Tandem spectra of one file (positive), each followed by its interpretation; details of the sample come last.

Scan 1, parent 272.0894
84.0810:8[C5H10N+] 106.0628:24[C5H9NNa+] 161.0211:25[C7H6NaO3+] 254.0792:2[C13H13NNaO3+] 272.0894:100[C13H15NNaO4+ (precursor)]
Result: C13H15NNaO4+; most likely C13H15NO4 as [M+Na]+. No structure assigned. Retention time: 153 s.
Chance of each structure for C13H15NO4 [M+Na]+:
17% 1-(3-hydroxybenzoyl)piperidine-2-carboxylic acid, O=C(O)C1CCCCN1C(=O)c1cccc(O)c1
83% not listed

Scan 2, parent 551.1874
136.0757:21[C8H10NO+] 164.0707:8[C9H10NO2+] 241.0976:9[C14H13N2O2+] 259.1077:9[C14H15N2O3+] 269.0917:7[C15H13N2O3+] 277.1182:9[C14H17N2O4+] 287.1025:63[C15H15N2O4+] 305.1130:74[C15H17N2O5+] 329.1132:23[C17H17N2O5+] 357.1085:100[C18H17N2O6+]
Result: C25H31N2O12+; most likely C25H30N2O12 as [M+H]+. No structure assigned. Retention time: 154 s.

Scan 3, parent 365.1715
152.0710:28[C8H10NO2+] 166.0865:33[C9H12NO2+] 194.0813:100[C10H12NO3+] 202.1801:7 203.1840:12 212.0919:79[C10H14NO4+] 255.1134:26[C15H15N2O2+] 286.1270:4
Result: Best ion formula, uncertain: C18H25N2O6+. A better scan would help confirm this. Retention time: 150 s.

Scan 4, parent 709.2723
120.0809:31[C8H10N+] 124.0760:39[C7H10NO+] 138.0914:100[C8H12NO+] 164.0706:71[C9H10NO2+] 182.0812:74[C9H12NO3+] 259.1087:41[C14H15N2O3+] 301.1182:100[C16H17N2O4+] 319.1292:99[C16H19N2O5+] 341.1143:59[C18H17N2O5+] 373.1400:60[C19H21N2O6+]
Result: Best ion formula, uncertain: C35H41N4O12+. Retention time: 153 s.

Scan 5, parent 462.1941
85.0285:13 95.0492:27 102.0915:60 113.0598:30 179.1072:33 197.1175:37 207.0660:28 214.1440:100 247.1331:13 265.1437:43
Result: Low-mass fragments fit 113.0598 C6H9O2+, 102.0915 C5H12NO+, 95.0492 C6H7O+, 85.0285 C4H5O2+. Retention time: 151 s.

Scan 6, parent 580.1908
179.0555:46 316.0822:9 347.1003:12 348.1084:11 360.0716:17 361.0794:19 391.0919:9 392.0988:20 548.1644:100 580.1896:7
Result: Ranked ion formulas (unconfirmed): C27H31N3NaO10+, score 0.42. Precursor loses CH4O to 548.1644. Retention time: 152 s.

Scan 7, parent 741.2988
110.0965:13[C7H12N+] 138.0915:42[C8H12NO+] 140.0707:9[C7H10NO2+] 158.0811:12[C7H12NO3+] 166.0865:100[C9H12NO2+] 220.0969:28[C12H14NO3+] 333.1086:12 355.0930:26 492.1778:8 552.2005:28
Result: Best ion formula, uncertain: C37H49N4O8S2+. Retention time: 151 s.
Chance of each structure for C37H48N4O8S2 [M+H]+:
26% Odevixibat, CCCCC1(CCCC)CN(c2ccccc2)c2cc(SC)c(OCC(=O)NC(C(=O)NC(CC)C(=O)O)c3ccc(O)cc3)cc2S(=O)(=O)N1
74% not listed

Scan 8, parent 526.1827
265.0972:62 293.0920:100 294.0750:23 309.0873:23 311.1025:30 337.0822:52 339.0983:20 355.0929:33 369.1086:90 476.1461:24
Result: Ranked ion formulas (unconfirmed): C26H28N3O9+, score 0.47. Retention time: 149 s.

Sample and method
Source: Cucumis melo
Acquired on: Q Exactive
Sample metadata: material: leaf 5; treatment: Pseudomonas 3610
Title: bacterized plants
Repository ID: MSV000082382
